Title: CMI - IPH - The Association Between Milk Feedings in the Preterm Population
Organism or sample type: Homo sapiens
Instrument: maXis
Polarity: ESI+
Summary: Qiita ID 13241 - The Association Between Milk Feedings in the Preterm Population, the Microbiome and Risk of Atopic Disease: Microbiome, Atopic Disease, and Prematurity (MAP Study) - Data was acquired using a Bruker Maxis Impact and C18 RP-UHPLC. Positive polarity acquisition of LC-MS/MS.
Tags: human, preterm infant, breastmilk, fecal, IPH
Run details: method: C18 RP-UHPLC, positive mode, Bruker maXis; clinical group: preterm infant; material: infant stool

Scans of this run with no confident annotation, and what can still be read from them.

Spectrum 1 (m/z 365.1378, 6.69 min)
≤ 25 %: 243.099 [C13H16NaO3+],216.028,215.024,198.016,197.013,179.002,164.078,163.076 [C10H11O2+],161.993,160.992,106.037,105.034 [C7H5O+],77.040 | > 25 %: 365.137 [precursor]
Assignment: [M+Na]+ of C20H22O5; best candidate, uncertain: Di(propylene glycol) dibenzoate, CC(COCC(C)OC(=O)c1ccccc1)OC(=O)c1ccccc1. Likely class: Benzene and substituted derivatives. (p = 0.55).
Ranked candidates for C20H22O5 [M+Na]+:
  Di(propylene glycol) dibenzoate, CC(COCC(C)OC(=O)c1ccccc1)OC(=O)c1ccccc1 0.55
  2-(2-benzoyloxypropoxy)propyl benzoate, CC(COC(=O)c1ccccc1)OCC(C)OC(=O)c1ccccc1 0.16
  2-(1-benzoyloxypropan-2-yloxy)propyl benzoate, CC(COC(=O)c1ccccc1)OC(C)COC(=O)c1ccccc1 0.07
  other 0.22

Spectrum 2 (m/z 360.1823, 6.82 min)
≤ 25 %: 215.022,197.013,179.001,164.079,160.991,106.037,95.052 | > 25 %: 163.076 [C10H11O2+],105.034 [C7H5O+]
Assignment: [M+NH4]+ of C20H22O5; best candidate, uncertain: Di(propylene glycol) dibenzoate, CC(COCC(C)OC(=O)c1ccccc1)OC(=O)c1ccccc1. Likely class: Benzene and substituted derivatives. (p = 0.63).
Ranked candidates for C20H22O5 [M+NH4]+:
  Di(propylene glycol) dibenzoate, CC(COCC(C)OC(=O)c1ccccc1)OC(=O)c1ccccc1 0.63
  2-(2-benzoyloxypropoxy)propyl benzoate, CC(COC(=O)c1ccccc1)OCC(C)OC(=O)c1ccccc1 0.14
  2-(1-benzoyloxypropan-2-yloxy)propyl benzoate, CC(COC(=O)c1ccccc1)OC(C)COC(=O)c1ccccc1 0.06
  3-(3-benzoyloxypropoxy)propyl benzoate, O=C(OCCCOCCCOC(=O)c1ccccc1)c1ccccc1 0.04
  other 0.13

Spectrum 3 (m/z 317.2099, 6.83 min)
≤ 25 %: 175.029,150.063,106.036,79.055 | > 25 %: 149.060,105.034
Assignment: Tentative formulas, best first: C20H29O3+ (74% of fragment height); C18H30NaO3+ (74% of fragment height).

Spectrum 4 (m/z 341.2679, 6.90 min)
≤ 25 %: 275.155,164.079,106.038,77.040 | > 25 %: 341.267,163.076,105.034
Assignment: Tentative formulas, best first: C20H37O4+ (73% of fragment height). If right, neutral C20H36O4, [M+H]+. If C20H37O4+: fragments: 163.076 C10H11O2+, 105.034 C7H5O+.

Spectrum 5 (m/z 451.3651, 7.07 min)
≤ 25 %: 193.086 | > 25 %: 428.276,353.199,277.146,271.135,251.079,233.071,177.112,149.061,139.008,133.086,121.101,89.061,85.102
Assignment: Best ion formula, uncertain: C24H51O7+. This scan alone may not settle the call.

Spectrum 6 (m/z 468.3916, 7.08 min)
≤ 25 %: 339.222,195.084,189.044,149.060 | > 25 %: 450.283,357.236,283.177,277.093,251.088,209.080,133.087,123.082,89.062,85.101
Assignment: Best ion formula, uncertain: C24H54NO7+. The call may need more than this one scan.

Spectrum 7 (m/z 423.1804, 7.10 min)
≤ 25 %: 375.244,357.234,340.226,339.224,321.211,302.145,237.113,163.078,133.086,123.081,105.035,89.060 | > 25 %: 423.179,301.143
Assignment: C23H28NaO6+; most likely C23H28O6 as [M+Na]+. No structure assigned.

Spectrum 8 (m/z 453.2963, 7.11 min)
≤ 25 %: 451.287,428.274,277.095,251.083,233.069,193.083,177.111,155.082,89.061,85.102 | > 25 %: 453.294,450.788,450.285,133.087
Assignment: By mass alone: 133.087 C6H13O3+, 85.102 C6H13+.

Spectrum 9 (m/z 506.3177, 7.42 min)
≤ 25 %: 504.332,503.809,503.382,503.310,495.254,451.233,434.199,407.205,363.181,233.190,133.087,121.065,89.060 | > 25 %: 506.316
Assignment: By mass alone: 121.065 C8H9O+, 89.060 C4H9O2+.

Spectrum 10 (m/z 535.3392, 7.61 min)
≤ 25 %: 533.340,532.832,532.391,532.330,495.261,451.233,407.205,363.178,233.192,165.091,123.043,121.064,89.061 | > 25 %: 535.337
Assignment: Not annotated.

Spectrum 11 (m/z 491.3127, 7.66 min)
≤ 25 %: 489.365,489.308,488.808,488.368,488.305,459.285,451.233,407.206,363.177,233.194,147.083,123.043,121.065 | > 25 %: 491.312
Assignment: Losses from the precursor: CH4O to 459.285. By mass alone: 121.065 C8H9O+.

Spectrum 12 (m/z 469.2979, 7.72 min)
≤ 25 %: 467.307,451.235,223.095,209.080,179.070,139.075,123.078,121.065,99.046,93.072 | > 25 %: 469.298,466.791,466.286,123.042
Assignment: Unassigned.

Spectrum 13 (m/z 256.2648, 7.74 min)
≤ 25 %: 214.217 [C13H28NO+ (C3H6 lost)],157.016,137.097,123.081,116.107 [C6H14NO+],107.086 [C8H11+],102.092 [C5H12NO+],95.084 [C7H11+],88.077 | > 25 %: 256.265 [precursor]
Assignment: Tentatively Palmitamide, CCCCCCCCCCCCCCCC(N)=O or a related isomer (C16H33NO, [M+H]+). Likely class: Fatty Acyls. (p = 0.59).
Ranked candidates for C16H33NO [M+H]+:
  Palmitamide, CCCCCCCCCCCCCCCC(N)=O 0.42
  other 0.58

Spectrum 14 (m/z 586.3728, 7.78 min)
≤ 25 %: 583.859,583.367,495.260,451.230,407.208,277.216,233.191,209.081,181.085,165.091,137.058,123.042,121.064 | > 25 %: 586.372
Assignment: Unassigned.

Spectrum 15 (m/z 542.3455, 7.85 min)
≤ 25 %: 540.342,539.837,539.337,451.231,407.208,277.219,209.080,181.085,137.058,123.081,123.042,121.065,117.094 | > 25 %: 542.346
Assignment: By mass alone: 121.065 C8H9O+.

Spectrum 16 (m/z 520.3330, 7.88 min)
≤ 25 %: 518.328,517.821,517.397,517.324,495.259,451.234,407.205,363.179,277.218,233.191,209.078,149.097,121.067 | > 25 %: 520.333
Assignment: Best ion formula, uncertain: C22H50NO12+. The call may need more than this one scan.

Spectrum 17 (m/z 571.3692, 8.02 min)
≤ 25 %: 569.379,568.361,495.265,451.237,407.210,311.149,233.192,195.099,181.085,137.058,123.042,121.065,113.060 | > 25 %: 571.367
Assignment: No confident match or formula.

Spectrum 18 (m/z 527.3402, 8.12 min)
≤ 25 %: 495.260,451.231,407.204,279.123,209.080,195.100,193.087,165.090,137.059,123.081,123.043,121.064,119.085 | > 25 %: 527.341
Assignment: By mass alone: 123.081 C8H11O+.

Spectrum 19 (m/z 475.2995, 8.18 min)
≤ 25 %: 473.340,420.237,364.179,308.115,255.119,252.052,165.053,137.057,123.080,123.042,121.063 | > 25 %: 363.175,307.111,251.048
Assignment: C28H44O4P+; most likely C28H43O4P as [M+H]+. No structure assigned.

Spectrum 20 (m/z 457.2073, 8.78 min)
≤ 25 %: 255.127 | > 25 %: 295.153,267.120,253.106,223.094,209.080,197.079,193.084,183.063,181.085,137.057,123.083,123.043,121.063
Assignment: Losses from the precursor: C6H10O5 to 295.153. Tentative formulas, best first: C23H29N4O6+ (88% of fragment height).

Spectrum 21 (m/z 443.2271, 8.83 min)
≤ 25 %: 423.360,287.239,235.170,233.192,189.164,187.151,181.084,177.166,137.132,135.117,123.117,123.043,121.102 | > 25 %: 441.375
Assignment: Best ion formula, uncertain: C22H35O9+. The call may need more than this one scan. Some main peaks are unassigned, so the spectrum may be mixed.

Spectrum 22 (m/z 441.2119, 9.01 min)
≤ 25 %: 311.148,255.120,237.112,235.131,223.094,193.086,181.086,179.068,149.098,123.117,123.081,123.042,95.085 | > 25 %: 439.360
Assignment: By mass alone: 123.117 C9H15+, 123.081 C8H11O+, 95.085 C7H11+.

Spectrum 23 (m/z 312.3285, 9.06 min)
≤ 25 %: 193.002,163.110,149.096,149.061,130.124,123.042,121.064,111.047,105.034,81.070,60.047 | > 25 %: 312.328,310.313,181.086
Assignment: Best ion formula, uncertain: C20H42NO+. This scan alone may not settle the call.

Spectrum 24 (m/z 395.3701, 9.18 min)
≤ 25 %: 199.150 | > 25 %: 395.368 [precursor],173.135,161.133 [C12H17+],159.117 [C12H15+],157.103,147.117 [C11H15+],145.102 [C11H13+],133.102 [C10H13+],131.086 [C10H11+],109.101 [C8H13+],105.071 [C8H9+],95.086 [C7H11+],81.071
Assignment: Best ion formula, uncertain: C29H47+. Likely class: Steroids and steroid derivatives. (p = 0.88).
Ranked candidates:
  Ikshusterol, CCC(CCC(C)C1CCC2C3C(O)C=C4CC(O)CCC4(C)C3CCC12C)C(C)C as [M+H-2H2O]+ 0.19
  Stigmast-4-ene-3,6-diol, CCC(CCC(C)C1CCC2C3CC(O)C4=CC(O)CCC4(C)C3CCC12C)C(C)C as [M+H-2H2O]+ 0.04
  CCC(CCC(C)C1CCC2C3C=CC4=CC=CCC4(C)C3CCC12C)C(C)C as [M+H]+ 0.04
  other 0.73

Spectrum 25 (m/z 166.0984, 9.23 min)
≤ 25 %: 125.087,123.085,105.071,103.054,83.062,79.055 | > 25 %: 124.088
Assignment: Best ion formula, uncertain: C8H12N3O+.

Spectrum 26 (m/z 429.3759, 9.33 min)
≤ 25 %: 412.371 [C29H48O+•],411.364 [C29H47O+ (H2O lost)],393.353 [C29H45+ (2 H2O lost)],175.113,173.136,159.118 [C12H15+],147.117 [C11H15+],135.115,133.101 [C10H13+],123.043 [C7H7O2+],109.102 [C8H13+],95.086 [C7H11+],81.072 | > 25 %: 429.375 [precursor]
Assignment: Best ion formula, uncertain: C29H49O2+. This scan alone may not settle the call. (p = 0.87)

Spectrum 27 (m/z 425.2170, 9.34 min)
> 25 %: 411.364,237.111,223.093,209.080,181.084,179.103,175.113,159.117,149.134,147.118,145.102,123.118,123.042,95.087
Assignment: Best ion formula, uncertain: C22H33O8+.

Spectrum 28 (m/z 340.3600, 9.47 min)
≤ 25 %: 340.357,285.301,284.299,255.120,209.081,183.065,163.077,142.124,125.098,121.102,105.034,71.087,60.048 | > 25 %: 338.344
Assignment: Best ion formula, uncertain: C22H46NO+. This scan alone may not settle the call.

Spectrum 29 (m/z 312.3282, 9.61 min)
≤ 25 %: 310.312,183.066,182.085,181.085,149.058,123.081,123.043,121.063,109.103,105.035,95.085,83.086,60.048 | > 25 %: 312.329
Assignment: By mass alone: 95.085 C7H11+, 83.086 C6H11+.
